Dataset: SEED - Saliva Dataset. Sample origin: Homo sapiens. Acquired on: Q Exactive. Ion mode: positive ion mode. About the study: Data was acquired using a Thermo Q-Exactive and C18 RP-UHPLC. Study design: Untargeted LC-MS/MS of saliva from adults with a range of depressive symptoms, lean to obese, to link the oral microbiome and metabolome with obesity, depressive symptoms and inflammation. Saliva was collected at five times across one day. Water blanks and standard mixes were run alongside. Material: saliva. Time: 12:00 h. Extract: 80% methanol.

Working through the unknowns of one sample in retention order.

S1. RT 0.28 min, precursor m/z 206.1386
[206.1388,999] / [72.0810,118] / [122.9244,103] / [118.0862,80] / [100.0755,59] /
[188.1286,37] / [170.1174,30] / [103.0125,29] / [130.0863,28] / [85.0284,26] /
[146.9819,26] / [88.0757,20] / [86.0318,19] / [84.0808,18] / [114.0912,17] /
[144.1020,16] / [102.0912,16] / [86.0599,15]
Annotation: Likely formula C9H19NO4 ([M+H]+, ion C9H20NO4+).
Assigned peaks: 206.1388 C9H20NO4+ precursor; 188.1286 C9H18NO3+ loss of H2O; 170.1174 C9H16NO2+ loss of 2 H2O; 144.1020 C7H14NO2+ loss of C2H6O2; 130.0863 C6H12NO2+ loss of C3H8O2; 118.0862 C5H12NO2+ loss of C4H8O2; 114.0912 C6H12NO+ loss of C3H8O3; 102.0912 C5H12NO+ loss of C4H8O3; 100.0755 C5H10NO+ loss of C4H10O3; 88.0757 C4H10NO+ loss of C5H10O3; 86.0599 C4H8NO+ loss of C5H12O3; 85.0284 C4H5O2+ loss of C5H15NO2; 84.0808 C5H10N+ loss of C4H10O4; 72.0810 C4H10N+ loss of C5H10O4

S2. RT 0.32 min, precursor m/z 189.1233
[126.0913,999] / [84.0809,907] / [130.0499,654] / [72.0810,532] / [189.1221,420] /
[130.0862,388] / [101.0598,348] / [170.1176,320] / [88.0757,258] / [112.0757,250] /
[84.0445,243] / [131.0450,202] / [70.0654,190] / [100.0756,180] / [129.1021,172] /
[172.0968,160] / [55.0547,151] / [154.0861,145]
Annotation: Likely formula C8H16N2O3 ([M+H]+, ion C8H17N2O3+).
Structure candidates for C8H16N2O3 [M+H]+, most likely first: N-alpha-acetyllysine, CC(=O)NC(CCCCN)C(=O)O, p=44%; something else, p=56%
Assigned peaks: 189.1221 C8H17N2O3+ precursor; 172.0968 C8H14NO3+ loss of NH3; 154.0861 C8H12NO2+ loss of H2O + NH3; 131.0450 C4H7N2O3+ loss of C4H10; 130.0862 C6H12NO2+ loss of C2H5NO; 130.0499 C5H8NO3+ loss of C3H9N; 129.1021 C6H13N2O+ loss of C2H4O2; 126.0913 C7H12NO+ loss of CH5NO2; 112.0757 C6H10NO+ loss of C2H7NO2; 101.0598 C5H9O2+ loss of C3H8N2O; 100.0756 C5H10NO+ loss of C3H7NO2; 88.0757 C4H10NO+ loss of C4H7NO2; 84.0809 C5H10N+ loss of C3H7NO3; 84.0445 C4H6NO+ loss of C4H11NO2; 72.0810 C4H10N+ loss of C4H7NO3; 70.0654 C4H8N+ loss of C4H9NO3; 55.0547 C4H7+ loss of C4H10N2O3

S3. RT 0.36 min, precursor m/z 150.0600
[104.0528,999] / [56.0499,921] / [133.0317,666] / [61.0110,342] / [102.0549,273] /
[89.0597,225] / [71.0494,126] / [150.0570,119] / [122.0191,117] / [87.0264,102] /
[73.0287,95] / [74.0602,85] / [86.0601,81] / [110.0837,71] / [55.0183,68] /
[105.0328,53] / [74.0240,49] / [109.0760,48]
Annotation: Likely formula C5H11NO2S ([M+H]+, ion C5H12NO2S+). Class: Carboxylic acids and derivatives.
Structure candidates for C5H11NO2S [M+H]+, most likely first: Methionine, CSCCC(N)C(=O)O, p=12%; something else, p=88%
Assigned peaks: 150.0570 C5H12NO2S+ precursor; 133.0317 C5H9O2S+ loss of NH3; 104.0528 C4H10NS+ loss of CH2O2; 102.0549 C4H8NO2+ loss of CH4S; 89.0597 C4H9O2+ loss of CH3NS; 87.0264 C4H7S+ loss of CH5NO2; 86.0601 C4H8NO+ loss of CH4OS; 74.0602 C3H8NO+ loss of C2H4OS; 74.0240 C2H4NO2+ loss of C3H8S; 73.0287 C3H5O2+ loss of C2H7NS; 71.0494 C4H7O+ loss of CH5NOS; 61.0110 C2H5S+ loss of C3H7NO2; 56.0499 C3H6N+ loss of C2H6O2S; 55.0183 C3H3O+ loss of C2H9NOS

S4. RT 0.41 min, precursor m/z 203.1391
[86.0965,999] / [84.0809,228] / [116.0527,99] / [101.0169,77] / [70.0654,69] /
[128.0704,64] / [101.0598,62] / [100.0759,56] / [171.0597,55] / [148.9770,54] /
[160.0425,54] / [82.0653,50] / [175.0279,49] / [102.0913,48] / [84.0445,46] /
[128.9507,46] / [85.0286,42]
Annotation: Likely formula C9H18N2O3 ([M+H]+, ion C9H19N2O3+).
Structure candidates for C9H18N2O3 [M+H]+, most likely first: Leu-ala, CC(C)CC(N)C(=O)NC(C)C(=O)O, p=14%; something else, p=86%
Assigned peaks: 128.0704 C6H10NO2+ loss of C3H9NO; 102.0913 C5H12NO+ loss of C4H7NO2; 101.0598 C5H9O2+ loss of C4H10N2O; 100.0759 C5H10NO+ loss of C4H9NO2; 86.0965 C5H12N+ loss of C4H7NO3; 85.0286 C4H5O2+ loss of C5H14N2O; 84.0809 C5H10N+ loss of C4H9NO3; 84.0445 C4H6NO+ loss of C5H13NO2; 82.0653 C5H8N+ loss of C4H11NO3; 70.0654 C4H8N+ loss of C5H11NO3

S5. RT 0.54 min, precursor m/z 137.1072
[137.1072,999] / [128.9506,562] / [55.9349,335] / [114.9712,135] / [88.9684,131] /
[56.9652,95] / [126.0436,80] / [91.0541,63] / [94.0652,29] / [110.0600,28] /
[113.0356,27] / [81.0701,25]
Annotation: The ion is C8H13N2+. A better scan would help confirm this.

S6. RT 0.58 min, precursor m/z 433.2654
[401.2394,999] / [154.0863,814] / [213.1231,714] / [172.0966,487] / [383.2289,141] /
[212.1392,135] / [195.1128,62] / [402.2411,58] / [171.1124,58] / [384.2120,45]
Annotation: Best ion formula, uncertain: C19H37N4O7+.
Assigned peaks: 401.2394 C18H33N4O6+ loss of CH4O; 384.2120 C18H30N3O6+ loss of CH7NO; 383.2289 C18H31N4O5+ loss of CH6O2; 213.1231 C10H17N2O3+; 212.1392 C10H18N3O2+; 195.1128 C10H15N2O2+; 172.0966 C8H14NO3+; 171.1124 C8H15N2O2+; 154.0863 C8H12NO2+

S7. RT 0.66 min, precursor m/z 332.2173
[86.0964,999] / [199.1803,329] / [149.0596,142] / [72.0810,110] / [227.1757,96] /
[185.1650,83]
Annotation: Likely formula C15H29N3O5 ([M+H]+, ion C15H30N3O5+). Class: Polypeptides.
Structure candidates for C15H29N3O5 [M+H]+, most likely first: Ile-Ile-Ser, CCC(C)C(N)C(=O)NC(C(=O)NC(CO)C(=O)O)C(C)CC, p=9%; Ile-Leu-Ser, CCC(C)C(N)C(=O)NC(CC(C)C)C(=O)NC(CO)C(=O)O, p=8%; Leu-Ile-Ser, CCC(C)C(NC(=O)C(N)CC(C)C)C(=O)NC(CO)C(=O)O, p=7%; Leu-Leu-Ser, CC(C)CC(N)C(=O)NC(CC(C)C)C(=O)NC(CO)C(=O)O, p=5%; something else, p=71%
Assigned peaks: 227.1757 C12H23N2O2+ loss of C3H7NO3; 199.1803 C11H23N2O+ loss of C4H7NO4; 185.1650 C10H21N2O+ loss of C5H9NO4; 149.0596 C9H9O2+ loss of C6H21N3O3; 86.0964 C5H12N+; 72.0810 C4H10N+

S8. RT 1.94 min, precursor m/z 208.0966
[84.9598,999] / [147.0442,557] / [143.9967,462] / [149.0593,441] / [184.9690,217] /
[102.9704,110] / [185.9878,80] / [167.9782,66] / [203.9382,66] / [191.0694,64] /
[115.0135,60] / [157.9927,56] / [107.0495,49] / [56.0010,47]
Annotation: Best ion formula, uncertain: C11H14NO3+. Some main peaks are unassigned, so the spectrum may be mixed.

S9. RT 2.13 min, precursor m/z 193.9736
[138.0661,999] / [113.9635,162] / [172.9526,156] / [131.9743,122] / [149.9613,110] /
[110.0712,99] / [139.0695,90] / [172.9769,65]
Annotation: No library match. No confident formula.

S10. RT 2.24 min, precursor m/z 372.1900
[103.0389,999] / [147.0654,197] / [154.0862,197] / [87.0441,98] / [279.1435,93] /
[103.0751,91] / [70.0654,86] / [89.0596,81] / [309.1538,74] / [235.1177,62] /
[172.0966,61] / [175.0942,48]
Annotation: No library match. No confident formula. Small ions: 172.0966 C8H14NO3+, 154.0862 C8H12NO2+, 147.0654 C6H11O4+, 103.0751 C5H11O2+, 103.0389 C4H7O3+, 89.0596 C4H9O2+, 87.0441 C4H7O2+, 70.0654 C4H8N+.

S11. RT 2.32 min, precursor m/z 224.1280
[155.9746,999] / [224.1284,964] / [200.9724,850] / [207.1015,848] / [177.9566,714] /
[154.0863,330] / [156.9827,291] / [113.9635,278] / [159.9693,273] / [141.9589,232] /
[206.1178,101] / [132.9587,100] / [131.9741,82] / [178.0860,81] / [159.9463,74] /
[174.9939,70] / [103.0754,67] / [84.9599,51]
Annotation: Best ion formula, uncertain: C12H18NO3+. Some main peaks are unassigned, so the spectrum may be mixed.

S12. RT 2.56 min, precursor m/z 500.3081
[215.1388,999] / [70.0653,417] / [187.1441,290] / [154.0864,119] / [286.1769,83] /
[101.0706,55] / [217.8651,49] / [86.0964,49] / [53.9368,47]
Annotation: Likely formula C23H41N5O7 ([M+H]+, ion C23H42N5O7+).
Assigned peaks: 286.1769 C13H24N3O4+; 215.1388 C10H19N2O3+; 187.1441 C9H19N2O2+; 154.0864 C8H12NO2+; 101.0706 C4H9N2O+; 86.0964 C5H12N+; 70.0653 C4H8N+

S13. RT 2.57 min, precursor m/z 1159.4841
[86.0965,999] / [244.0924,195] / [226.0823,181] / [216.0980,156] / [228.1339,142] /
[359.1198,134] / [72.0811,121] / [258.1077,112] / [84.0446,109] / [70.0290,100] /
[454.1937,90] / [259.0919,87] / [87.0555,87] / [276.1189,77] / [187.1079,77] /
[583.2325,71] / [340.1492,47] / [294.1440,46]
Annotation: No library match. No confident formula. Small ions: 87.0555 C3H7N2O+, 86.0965 C5H12N+, 84.0446 C4H6NO+, 72.0811 C4H10N+, 70.0290 C3H4NO+. Often a marker: 86.0965 (leucine or isoleucine immonium); isomers are possible.

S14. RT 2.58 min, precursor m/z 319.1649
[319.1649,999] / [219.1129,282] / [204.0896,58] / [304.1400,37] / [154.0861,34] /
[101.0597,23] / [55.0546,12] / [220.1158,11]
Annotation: Best ion formula, uncertain: C17H23N2O4+. Class: Carboxylic acids and derivatives. A better scan would help confirm this.
Assigned peaks: 319.1649 C17H23N2O4+ precursor; 219.1129 C12H15N2O2+ loss of C5H8O2; 204.0896 C11H12N2O2+•; 154.0861 C8H12NO2+ loss of C9H11NO2; 101.0597 C5H9O2+; 55.0546 C4H7+

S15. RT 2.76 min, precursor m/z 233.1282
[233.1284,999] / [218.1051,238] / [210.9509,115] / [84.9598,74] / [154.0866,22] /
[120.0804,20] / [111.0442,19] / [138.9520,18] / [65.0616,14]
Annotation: Best ion formula, uncertain: C13H17N2O2+.
Assigned peaks: 233.1284 C13H17N2O2+ precursor; 218.1051 C12H14N2O2+•; 154.0866 C8H12NO2+ loss of C5H5N; 120.0804 C8H10N+ loss of C5H7NO2; 111.0442 C6H7O2+ loss of C7H10N2

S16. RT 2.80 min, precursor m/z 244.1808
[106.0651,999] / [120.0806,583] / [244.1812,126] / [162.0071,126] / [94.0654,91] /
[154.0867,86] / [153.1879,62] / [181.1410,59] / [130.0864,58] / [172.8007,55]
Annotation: Likely formula C15H21N3 ([M+H]+, ion C15H22N3+).
Structure candidates for C15H21N3 [M+H]+, most likely first: Nc1ccc(CCCCCCn2ccnc2)cc1 (in silico), p=15%; 4-(1-imidazol-1-ylhexan-2-yl)aniline, CCCCC(Cn1ccnc1)c1ccc(N)cc1, p=4%; something else, p=81%
Assigned peaks: 244.1812 C15H22N3+ precursor; 120.0806 C8H10N+ loss of C7H12N2; 106.0651 C7H8N+ loss of C8H14N2; 94.0654 C6H8N+ loss of C9H14N2

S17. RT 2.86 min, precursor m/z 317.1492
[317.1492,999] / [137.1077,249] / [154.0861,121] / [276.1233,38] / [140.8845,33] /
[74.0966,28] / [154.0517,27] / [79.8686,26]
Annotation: Best ion formula, uncertain: C17H21N2O4+.
Assigned peaks: 317.1492 C17H21N2O4+ precursor; 276.1233 C15H18NO4+ loss of C2H3N; 154.0861 C8H12NO2+ loss of C9H9NO2; 154.0517 C10H6N2+•; 137.1077 C8H13N2+ loss of C9H8O4; 74.0966 C4H12N+

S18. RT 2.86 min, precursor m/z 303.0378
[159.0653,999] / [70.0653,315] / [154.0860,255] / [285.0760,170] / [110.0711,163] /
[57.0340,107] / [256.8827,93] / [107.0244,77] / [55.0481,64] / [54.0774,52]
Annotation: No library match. Tentative formulas, best first: C10H12N2O7P+ 0.49; C11H12ClN2O6+ 0.45. Small ions: 159.0653 C7H11O4+, 154.0860 C8H12NO2+, 110.0711 C5H8N3+, 70.0653 C4H8N+, 57.0340 C3H5O+. Often a marker: 110.0711 (histidine immonium), 70.0653 (proline immonium); isomers are possible.

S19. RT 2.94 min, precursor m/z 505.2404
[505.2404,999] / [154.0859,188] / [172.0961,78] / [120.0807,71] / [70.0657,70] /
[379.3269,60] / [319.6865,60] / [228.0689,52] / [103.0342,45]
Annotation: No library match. No confident formula. Small ions: 154.0859 C8H12NO2+, 120.0807 C8H10N+, 70.0657 C4H8N+. Often a marker: 120.0807 (phenylalanine immonium), 70.0657 (proline immonium); isomers are possible.

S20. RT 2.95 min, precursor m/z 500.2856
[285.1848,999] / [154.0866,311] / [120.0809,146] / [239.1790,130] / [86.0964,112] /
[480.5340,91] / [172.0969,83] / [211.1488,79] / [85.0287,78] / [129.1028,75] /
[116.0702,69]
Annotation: Best ion formula, uncertain: C25H42NO9+. A better scan would help confirm this. Some main peaks are unassigned, so the spectrum may be mixed.

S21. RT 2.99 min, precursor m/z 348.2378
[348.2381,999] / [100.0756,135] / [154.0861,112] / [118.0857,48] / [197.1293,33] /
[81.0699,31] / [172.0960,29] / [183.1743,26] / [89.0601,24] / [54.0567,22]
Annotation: Best ion formula, uncertain: C17H34NO6+.
Assigned peaks: 348.2381 C17H34NO6+ precursor; 183.1743 C12H23O+ loss of C5H11NO5; 172.0960 C8H14NO3+ loss of C9H20O3; 154.0861 C8H12NO2+ loss of C9H22O4; 118.0857 C5H12NO2+; 100.0756 C5H10NO+; 89.0601 C4H9O2+; 81.0699 C6H9+

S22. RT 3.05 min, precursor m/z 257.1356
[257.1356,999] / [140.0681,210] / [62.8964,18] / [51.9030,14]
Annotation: The ion is C11H22NaO5+. This ion alone may not settle the call.

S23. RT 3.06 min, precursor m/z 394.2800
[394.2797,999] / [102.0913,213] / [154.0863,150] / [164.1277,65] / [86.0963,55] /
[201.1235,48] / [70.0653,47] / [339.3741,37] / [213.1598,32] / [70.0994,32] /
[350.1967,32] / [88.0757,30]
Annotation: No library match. Tentative formulas, best first: C19H40NO7+ 0.59. Assuming C19H40NO7+: assigned ions: 164.1277 C7H18NO3+, 154.0863 C8H12NO2+.

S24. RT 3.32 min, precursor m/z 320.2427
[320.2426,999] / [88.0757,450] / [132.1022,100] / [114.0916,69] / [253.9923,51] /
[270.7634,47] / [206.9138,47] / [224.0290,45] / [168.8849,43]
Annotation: Best ion formula, uncertain: C16H34NO5+.
Assigned peaks: 320.2426 C16H34NO5+ precursor; 132.1022 C6H14NO2+ loss of C10H20O3; 114.0916 C6H12NO+; 88.0757 C4H10NO+

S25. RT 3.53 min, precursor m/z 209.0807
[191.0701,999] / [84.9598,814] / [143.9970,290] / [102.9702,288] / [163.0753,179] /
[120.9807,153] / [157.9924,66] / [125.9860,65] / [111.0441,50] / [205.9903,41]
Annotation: Likely formula C11H12O4 ([M+H]+, ion C11H13O4+). Some main peaks are unassigned, so the spectrum may be mixed.
